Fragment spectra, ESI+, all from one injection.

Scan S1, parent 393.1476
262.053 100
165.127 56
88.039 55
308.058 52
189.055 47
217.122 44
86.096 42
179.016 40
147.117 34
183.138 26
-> C19H25N2O5S+; most likely C19H24N2O5S as [M+H]+. No structure assigned. A better scan would help confirm this. (p = 0.77). Elutes at 208 s.
Peak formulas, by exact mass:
308.058: C14H14NO5S+ (loss of C5H11N)
262.053: C13H12NO3S+ (loss of C6H13NO2)
217.122: C14H17O2+ (loss of C5H8N2O3S)
189.055: C11H9O3+
183.138: C11H19O2+
179.016: C9H7O2S+
165.127: C11H17O+
147.117: C11H15+
88.039: C3H6NO2+
86.096: C5H12N+

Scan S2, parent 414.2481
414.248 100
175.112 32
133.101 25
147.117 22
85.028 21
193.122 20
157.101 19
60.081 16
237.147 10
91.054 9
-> C21H36NO7+; most likely C21H35NO7 as [M+H]+. No structure assigned. (p = 0.89). Elutes at 211 s.
Peak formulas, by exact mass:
414.248: C21H36NO7+ precursor
193.122: C12H17O2+
175.112: C12H15O+
157.101: C12H13+
147.117: C11H15+
133.101: C10H13+
91.054: C7H7+
85.028: C4H5O2+
60.081: C3H10N+

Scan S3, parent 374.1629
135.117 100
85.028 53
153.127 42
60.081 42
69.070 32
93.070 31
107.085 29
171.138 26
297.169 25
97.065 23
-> Composition C17H28NO6S+; not identified further. A better scan would help confirm this. (p = 0.97). Elutes at 204 s.
Peak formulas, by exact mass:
297.169: C16H25O5+ (loss of CH3NOS)
171.138: C10H19O2+
153.127: C10H17O+
135.117: C10H15+
107.085: C8H11+
97.065: C6H9O+
93.070: C7H9+
85.028: C4H5O2+
69.070: C5H9+
60.081: C3H10N+

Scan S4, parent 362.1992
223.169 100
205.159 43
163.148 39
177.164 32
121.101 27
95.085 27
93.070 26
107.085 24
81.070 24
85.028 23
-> C17H32NO5S+; most likely C17H31NO5S as [M+H]+. No structure assigned. (p = 0.89). Elutes at 210 s.
Peak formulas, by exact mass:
223.169: C14H23O2+ (loss of C3H9NO3S)
205.159: C14H21O+ (loss of C3H11NO4S)
177.164: C13H21+ (loss of C4H11NO5S)
163.148: C12H19+ (loss of C5H13NO5S)
121.101: C9H13+
107.085: C8H11+
95.085: C7H11+
93.070: C7H9+
85.028: C4H5O2+
81.070: C6H9+

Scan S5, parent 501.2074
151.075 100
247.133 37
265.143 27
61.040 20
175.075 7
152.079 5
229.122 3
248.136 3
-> Formula candidates: C22H33N2O11+ (98% of fragment height). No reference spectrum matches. Elutes at 209 s.

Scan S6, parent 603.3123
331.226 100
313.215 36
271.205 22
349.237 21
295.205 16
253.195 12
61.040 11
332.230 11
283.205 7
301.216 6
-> Formula candidates: C28H47N2O12+ (97% of fragment height). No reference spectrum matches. Elutes at 215 s.

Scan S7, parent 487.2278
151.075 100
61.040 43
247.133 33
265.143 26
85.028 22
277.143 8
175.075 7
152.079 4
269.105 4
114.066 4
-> By mass alone: 85.028 C4H5O2+. Formula candidates: C22H35N2O10+ (91% of fragment height). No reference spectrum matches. Elutes at 205 s.

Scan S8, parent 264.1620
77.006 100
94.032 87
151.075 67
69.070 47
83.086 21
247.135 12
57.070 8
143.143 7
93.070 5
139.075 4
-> Precursor loses NH3 to 247.135. Formula candidates: C12H26NO3S+ (76% of fragment height). Under C12H26NO3S+: fragments: 143.143 C9H19O+, 139.075 C8H11O2+, 94.032 C2H8NOS+, 93.070 C7H9+, 83.086 C6H11+, 77.006 C2H5OS+, 69.070 C5H9+, 57.070 C4H9+. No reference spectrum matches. Elutes at 206 s.

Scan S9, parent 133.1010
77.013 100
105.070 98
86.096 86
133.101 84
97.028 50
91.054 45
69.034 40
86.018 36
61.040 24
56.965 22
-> Precursor loses C2H4 to 105.070, C3H6 to 91.054. By mass alone: 105.070 C8H9+, 91.054 C7H7+. No confident formula. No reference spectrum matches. Elutes at 202 s.

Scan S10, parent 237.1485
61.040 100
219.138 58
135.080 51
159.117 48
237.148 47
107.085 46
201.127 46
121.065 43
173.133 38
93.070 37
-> Composition C14H21O3+; not identified further. (p = 0.99). Elutes at 198 s.
Peak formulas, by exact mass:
237.148: C14H21O3+ precursor
219.138: C14H19O2+ (loss of H2O)
201.127: C14H17O+ (loss of 2 H2O)
173.133: C13H17+ (loss of CH2O2 + H2O)
159.117: C12H15+ (loss of C2H6O3)
135.080: C9H11O+ (loss of C5H10O2)
121.065: C8H9O+ (loss of C6H12O2)
107.085: C8H11+ (loss of C6H10O3)
93.070: C7H9+ (loss of C7H12O3)

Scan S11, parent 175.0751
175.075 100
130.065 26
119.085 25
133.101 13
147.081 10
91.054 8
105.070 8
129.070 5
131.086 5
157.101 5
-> Precursor loses CO to 147.081, CO2 to 131.086, CH2O2 to 129.070. By mass alone: 131.086 C10H11+, 130.065 C9H8N+, 129.070 C10H9+, 119.085 C9H11+, 105.070 C8H9+, 91.054 C7H7+. No confident formula. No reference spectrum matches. Elutes at 208 s.

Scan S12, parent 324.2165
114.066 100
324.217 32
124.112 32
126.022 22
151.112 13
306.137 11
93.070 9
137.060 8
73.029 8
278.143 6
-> By mass alone: 124.112 C8H14N+, 93.070 C7H9+, 73.029 C3H5O2+. No confident formula. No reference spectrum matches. Elutes at 201 s.

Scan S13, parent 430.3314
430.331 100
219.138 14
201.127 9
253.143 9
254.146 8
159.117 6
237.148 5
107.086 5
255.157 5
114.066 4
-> C27H44NO3+; most likely C27H43NO3 as [M+H]+. No structure assigned. (p = 0.77). Elutes at 211 s.
Peak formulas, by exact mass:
430.331: C27H44NO3+ precursor
237.148: C14H21O3+ (loss of C13H23N)
219.138: C14H19O2+
201.127: C14H17O+
159.117: C12H15+
107.086: C8H11+

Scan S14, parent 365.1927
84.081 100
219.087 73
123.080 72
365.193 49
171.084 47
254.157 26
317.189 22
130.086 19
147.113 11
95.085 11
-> C16H33N2O3S2+; most likely C16H32N2O3S2 as [M+H]+. No structure assigned. (p = 0.78). Elutes at 209 s.
Candidates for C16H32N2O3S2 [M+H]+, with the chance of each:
CSCCC(CCCCC(=O)NCCCCC(N)C(=O)O)SC (in silico) 18%
not listed 82%
Peak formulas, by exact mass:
365.193: C16H33N2O3S2+ precursor
317.189: C15H29N2O3S+ (loss of CH4S)
254.157: C14H24NOS+ (loss of C2H9NO2S)
219.087: C10H19OS2+ (loss of C6H14N2O2)
171.084: C9H15OS+ (loss of C7H18N2O2S)
147.113: C6H15N2O2+
130.086: C6H12NO2+
123.080: C8H11O+
95.085: C7H11+
84.081: C5H10N+

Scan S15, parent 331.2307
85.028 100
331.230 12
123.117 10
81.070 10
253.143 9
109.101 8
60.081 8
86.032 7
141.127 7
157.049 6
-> Composition C17H32NO5+; not identified further. What was isolated is the M+1 isotope of that ion. (p = 0.96). Elutes at 199 s.

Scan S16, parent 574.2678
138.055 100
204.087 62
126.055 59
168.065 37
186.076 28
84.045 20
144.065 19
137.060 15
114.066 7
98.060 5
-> Best ion formula, uncertain: C27H44NO10S+. (p = 0.69). Elutes at 202 s.
Peak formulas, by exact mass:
204.087: C8H14NO5+
186.076: C8H12NO4+
168.065: C8H10NO3+
144.065: C6H10NO3+
138.055: C7H8NO2+
137.060: C8H9O2+
126.055: C6H8NO2+
98.060: C5H8NO+
84.045: C4H6NO+

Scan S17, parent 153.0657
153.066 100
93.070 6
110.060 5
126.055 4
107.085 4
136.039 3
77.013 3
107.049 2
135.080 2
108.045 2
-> Composition C7H9N2O2+; not identified further. (p = 1.00). Elutes at 212 s.
Peak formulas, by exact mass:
153.066: C7H9N2O2+ precursor
136.039: C7H6NO2+ (loss of NH3)
126.055: C6H8NO2+ (loss of HCN)
110.060: C6H8NO+ (loss of HNCO)
108.045: C6H6NO+ (loss of CH3NO)
77.013: C4HN2+ (loss of C3H8O2)

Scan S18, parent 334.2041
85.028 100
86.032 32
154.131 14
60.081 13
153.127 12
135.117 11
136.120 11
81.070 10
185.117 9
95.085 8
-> By mass alone: 135.117 C10H15+, 95.085 C7H11+, 85.028 C4H5O2+, 81.070 C6H9+, 60.081 C3H10N+. No confident formula. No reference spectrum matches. Elutes at 204 s.

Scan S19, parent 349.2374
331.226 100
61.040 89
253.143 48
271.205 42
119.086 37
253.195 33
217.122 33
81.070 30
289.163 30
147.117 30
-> C21H33O4+; most likely C21H32O4 as [M+H]+. No structure assigned. (p = 0.78). Elutes at 216 s.
Peak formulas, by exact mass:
331.226: C21H31O3+ (loss of H2O)
271.205: C19H27O+ (loss of C2H6O3)
253.195: C19H25+ (loss of C2H8O4)
253.143: C14H21O4+ (loss of C7H12)
217.122: C14H17O2+ (loss of C7H16O2)
147.117: C11H15+
119.086: C9H11+
81.070: C6H9+

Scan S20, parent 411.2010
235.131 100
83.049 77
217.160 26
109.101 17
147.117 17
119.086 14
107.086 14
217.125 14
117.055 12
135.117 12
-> Best ion formula, uncertain: C21H31O8+. (p = 0.56). Elutes at 214 s.
Peak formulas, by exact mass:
217.160: C15H21O+ (loss of C6H10O7)
147.117: C11H15+
135.117: C10H15+
119.086: C9H11+
117.055: C5H9O3+
109.101: C8H13+
107.086: C8H11+
83.049: C5H7O+

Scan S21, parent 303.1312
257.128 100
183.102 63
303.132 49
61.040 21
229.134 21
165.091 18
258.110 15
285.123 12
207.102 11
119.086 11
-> Best ion formula, uncertain: C14H20N2NaO4+. Another ion of the same compound would help confirm this. (p = 0.87). Elutes at 200 s.
Peak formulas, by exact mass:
303.132: C14H20N2NaO4+ precursor
258.110: C13H17NNaO3+ (loss of CH3NO)
229.134: C14H17N2O+ (loss of H3NaO3)
207.102: C12H15O3+ (loss of C2H5N2NaO)
183.102: C10H15O3+ (loss of C4H5N2NaO)
165.091: C10H13O2+ (loss of C4H7N2NaO2)
119.086: C9H11+ (loss of C5H9N2NaO4)

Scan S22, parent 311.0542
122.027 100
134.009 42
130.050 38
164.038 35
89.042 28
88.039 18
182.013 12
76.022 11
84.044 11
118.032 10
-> Tentatively CSCCCNC(=S)SCC(NC(C)=O)C(=O)O (C10H18N2O3S3, [M+H]+). (p = 0.64). Elutes at 204 s.
Candidates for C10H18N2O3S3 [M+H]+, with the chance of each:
CSCCCNC(=S)SCC(NC(C)=O)C(=O)O 64%
not listed 36%
Peak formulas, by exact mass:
182.013: C5H12NS3+ (loss of C5H7NO3)
164.038: C5H10NO3S+ (loss of C5H9NS2)
134.009: C4H8NS2+ (loss of C6H11NO3S)
130.050: C5H8NO3+ (loss of C5H11NS3)
122.027: C3H8NO2S+ (loss of C7H11NOS2)
118.032: C4H8NOS+ (loss of C6H11NO2S2)
89.042: C4H9S+
88.039: C3H6NO2+
84.044: C4H6NO+
76.022: C2H6NS+

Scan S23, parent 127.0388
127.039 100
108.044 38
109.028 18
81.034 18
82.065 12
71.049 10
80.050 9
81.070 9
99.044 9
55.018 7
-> Precursor loses H2O to 109.028, CO to 99.044, CH2O2 to 81.034. By mass alone: 81.034 C5H5O+, 71.049 C4H7O+, 55.018 C3H3O+. No confident formula. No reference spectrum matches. Elutes at 205 s.

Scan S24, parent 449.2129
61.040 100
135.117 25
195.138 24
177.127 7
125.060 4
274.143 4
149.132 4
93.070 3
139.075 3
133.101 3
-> Best ion formula, uncertain: C19H33N2O10+. Another ion of the same compound would help confirm this. (p = 0.60). Elutes at 199 s.
Peak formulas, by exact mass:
274.143: C16H20NO3+ (loss of C3H13NO7)
195.138: C12H19O2+
177.127: C12H17O+
135.117: C10H15+
125.060: C7H9O2+

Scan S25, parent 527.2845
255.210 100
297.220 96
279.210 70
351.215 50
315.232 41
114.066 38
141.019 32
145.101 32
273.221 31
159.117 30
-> C27H43O10+; most likely C27H42O10 as [M+H]+. No structure assigned. (p = 0.86). Elutes at 209 s.
Peak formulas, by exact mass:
351.215: C20H31O5+ (loss of C7H12O5)
315.232: C21H31O2+
297.220: C21H29O+
279.210: C21H27+
273.221: C19H29O+
255.210: C19H27+
159.117: C12H15+
145.101: C11H13+
141.019: C6H5O4+

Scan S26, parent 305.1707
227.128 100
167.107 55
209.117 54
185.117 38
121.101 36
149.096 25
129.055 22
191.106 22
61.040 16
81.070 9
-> Formula candidates: C13H25N2O6+ (94% of fragment height). Top candidate: [M+H]+ of C13H24N2O6. Under C13H25N2O6+: fragments: 227.128 C12H19O4+, 209.117 C12H17O3+, 191.106 C12H15O2+, 185.117 C10H17O3+, 167.107 C10H15O2+, 149.096 C10H13O+, 129.055 C6H9O3+, 121.101 C9H13+, 81.070 C6H9+. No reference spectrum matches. Elutes at 203 s.

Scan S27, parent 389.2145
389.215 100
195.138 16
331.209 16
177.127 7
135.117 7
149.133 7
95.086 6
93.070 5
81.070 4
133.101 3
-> Best ion formula, uncertain: C19H33O8+. A better scan would help confirm this. (p = 0.65). Elutes at 214 s.
Peak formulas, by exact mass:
389.215: C19H33O8+ precursor
195.138: C12H19O2+ (loss of C7H14O6)
177.127: C12H17O+
149.133: C11H17+
135.117: C10H15+
133.101: C10H13+
95.086: C7H11+
93.070: C7H9+
81.070: C6H9+

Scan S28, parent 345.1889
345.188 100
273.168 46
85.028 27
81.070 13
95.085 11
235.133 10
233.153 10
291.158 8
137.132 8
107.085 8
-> C15H30NaO7+; most likely C15H30O7 as [M+Na]+. No structure assigned. Another ion of the same compound would help confirm this. (p = 0.89). Elutes at 206 s.
Peak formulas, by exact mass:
345.188: C15H30NaO7+ precursor
235.133: C14H19O3+ (loss of CH11NaO4)
137.132: C10H17+
107.085: C8H11+
95.085: C7H11+
85.028: C4H5O2+
81.070: C6H9+

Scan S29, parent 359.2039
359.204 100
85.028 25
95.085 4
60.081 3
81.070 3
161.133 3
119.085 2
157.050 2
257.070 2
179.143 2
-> Best ion formula, uncertain: C18H31O7+. A better scan would help confirm this. (p = 0.73). Elutes at 213 s.
Peak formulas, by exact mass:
359.204: C18H31O7+ precursor
179.143: C12H19O+ (loss of C6H12O6)
161.133: C12H17+ (loss of C6H14O7)
157.050: C7H9O4+
119.085: C9H11+
95.085: C7H11+
85.028: C4H5O2+
81.070: C6H9+

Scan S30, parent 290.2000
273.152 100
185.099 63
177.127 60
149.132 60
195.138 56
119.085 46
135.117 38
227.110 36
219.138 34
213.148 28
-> No confident formula. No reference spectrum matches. Elutes at 203 s.

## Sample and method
Sample origin: Homo sapiens
Instrument: Q Exactive
Preparation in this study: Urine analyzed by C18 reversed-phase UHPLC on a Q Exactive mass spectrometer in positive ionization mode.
This injection: method: C18 RP-UHPLC positive mode, Q Exactive; clinical group: type 1 diabetes; material: urine
Study: SEED Grants - - Urine
